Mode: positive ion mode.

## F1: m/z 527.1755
VS [>50%]: [181.050 [C9H9O4+]]
S [15-50%]: [343.101 [C15H19O9+ (C9H12O4 lost)] / 185.080 [C9H13O4+]]
M [4-15%]: [199.059 [C9H11O5+] / 182.052 / 325.092 [C15H17O8+] / 344.108]
W [<4%]: [153.054 / 155.071 / 524.304 / 283.080 / 525.286 / 200.063 / 133.086 / 186.085 / 525.233 / 281.177 / 251.165 / 211.144 / 267.159 / 275.089 / 307.079]
Assignment: Tentatively COc1cc(C(=O)OCC2OC(Oc3cc(OC)c(OC)c(OC)c3)C(O)C(O)C2O)cc(OC)c1O or a related isomer (C24H30O13, [M+H]+). Likely class: Tannins. (p = 0.52). RT = 211 s.
Chance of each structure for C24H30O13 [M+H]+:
COc1cc(C(=O)OCC2OC(Oc3cc(OC)c(OC)c(OC)c3)C(O)C(O)C2O)cc(OC)c1O (0.12)
COc1cc(OC)c(OC2OC(COC(=O)c3cc(OC)c(O)c(OC)c3)C(O)C(O)C2O)c(OC)c1 (in silico) (0.04)
none of these (0.84)

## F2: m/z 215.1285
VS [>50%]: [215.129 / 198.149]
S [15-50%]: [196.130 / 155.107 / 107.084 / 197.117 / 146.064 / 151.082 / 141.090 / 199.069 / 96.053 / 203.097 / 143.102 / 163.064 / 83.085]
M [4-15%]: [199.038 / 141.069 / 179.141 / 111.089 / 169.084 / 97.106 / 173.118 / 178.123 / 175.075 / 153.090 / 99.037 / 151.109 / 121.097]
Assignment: Ion formula probably C11H19O4+. Much of the strong signal is not assigned to this ion. RT = 213 s

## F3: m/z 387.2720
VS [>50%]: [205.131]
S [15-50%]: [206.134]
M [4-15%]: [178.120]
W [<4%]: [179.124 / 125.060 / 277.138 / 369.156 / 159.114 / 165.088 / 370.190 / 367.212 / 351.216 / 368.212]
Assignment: No confident match or formula. RT = 213 s

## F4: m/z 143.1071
VS [>50%]: [143.107 [C8H15O2+ (precursor)] / 125.096 [C8H13O+ (H2O lost)]]
S [15-50%]: [97.100 [C7H13+ (CH2O2 lost)] / 126.098 / 107.086 [C8H11+ (2 H2O lost)]]
M [4-15%]: [79.960 / 83.085 [C6H11+ (C2H4O2 lost)] / 134.065 / 85.062 / 124.998 / 84.055 / 101.093 / 95.093 / 91.056 / 99.079 / 98.107 / 107.109 / 107.049]
W [<4%]: [107.012]
Assignment: C8H15O2+; most likely C8H14O2 as [M+H]+. No structure assigned. Likely class: Lactones. This scan alone may not settle the call. (p = 0.92). RT = 217 s.
Chance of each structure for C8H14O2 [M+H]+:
CCCC1CCCC(=O)O1 (0.34)
gamma-Octanolactone, CCCCC1CCC(=O)O1 (0.11)
none of these (0.55)

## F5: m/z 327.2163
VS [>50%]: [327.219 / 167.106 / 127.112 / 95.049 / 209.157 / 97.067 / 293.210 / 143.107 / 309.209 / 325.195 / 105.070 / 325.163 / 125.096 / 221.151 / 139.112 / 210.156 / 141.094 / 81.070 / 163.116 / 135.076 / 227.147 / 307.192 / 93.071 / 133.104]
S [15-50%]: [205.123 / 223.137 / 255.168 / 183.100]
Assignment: Ion formula probably C18H31O5+. RT = 218 s

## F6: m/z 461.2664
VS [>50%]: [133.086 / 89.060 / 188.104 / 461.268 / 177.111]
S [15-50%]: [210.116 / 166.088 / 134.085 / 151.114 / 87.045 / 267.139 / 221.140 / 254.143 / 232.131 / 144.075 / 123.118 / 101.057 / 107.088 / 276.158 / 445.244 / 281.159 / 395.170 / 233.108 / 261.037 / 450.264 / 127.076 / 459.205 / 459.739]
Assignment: Low-mass fragments fit 123.118 C9H15+, 89.060 C4H9O2+, 87.045 C4H7O2+. Often a marker: 89.060 (polyethylene glycol unit); isomers are possible. RT = 219 s

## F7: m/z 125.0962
VS [>50%]: [125.095 [C8H13O+ (precursor)] / 97.101 [C7H13+ (CO lost)]]
S [15-50%]: [107.087 / 80.058 / 96.094 / 95.085 [C7H11+ (CH2O lost)]]
M [4-15%]: [94.074 / 81.069 [C6H9+ (C2H4O lost)] / 97.063]
Assignment: C8H13O+; most likely C8H12O as [M+H]+. No structure assigned. (p = 0.88). RT = 220 s.
Chance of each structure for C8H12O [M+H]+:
3-methylidenehept-6-en-2-one, C=CCCC(=C)C(C)=O (0.05)
5-Methyl-3-methylene-5-hexen-2-one, C=C(C)CC(=C)C(C)=O (0.05)
2E,7-Octadienal, C=CCCCC=CC=O (0.05)
2-methylhepta-1,6-dien-3-one, C=CCCC(=O)C(=C)C (0.04)
none of these (0.81)

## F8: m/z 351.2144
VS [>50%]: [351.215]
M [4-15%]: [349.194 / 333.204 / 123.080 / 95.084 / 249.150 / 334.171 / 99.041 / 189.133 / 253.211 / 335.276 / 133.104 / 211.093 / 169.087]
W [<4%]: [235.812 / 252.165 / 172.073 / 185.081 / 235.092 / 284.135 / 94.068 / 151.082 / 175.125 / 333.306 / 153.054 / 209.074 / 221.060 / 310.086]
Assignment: Ion formula probably C20H31O5+. This scan alone may not settle the call. RT = 221 s

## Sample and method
Listed for the study as a whole: Homo sapiens, environmental samples
MS platform: maXis
Preparation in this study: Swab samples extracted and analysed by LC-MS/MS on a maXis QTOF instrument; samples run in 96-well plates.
Material: house wall surface
Project: Amazon skin and environmental samples
